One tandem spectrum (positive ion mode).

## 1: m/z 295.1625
Medium: 120.079 121.039 [C6H5N2O+] 138.115 140.026 157.113 183.100 [C10H15O3+] 186.093 [C12H12NO+] 192.087 215.137 [C10H19N2O3+] 219.133 [C9H19N2O4+] 221.115 225.028 235.126 236.136 278.157 286.105 | Tall: 277.156 [C15H21N2O3+] 295.163 [C15H23N2O4+ precursor]
What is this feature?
Ion formula probably C15H23N2O4+. This spectrum alone may not be enough to confirm it. It comes off at 3.3 min.

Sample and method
Source: Homo sapiens
Acquired on: maXis
This injection: clinical group: healthy; treatment: personal products resumed; method: C18 positive ESI, maXis Q-TOF; time: week 8; material: skin swab, Face
Project: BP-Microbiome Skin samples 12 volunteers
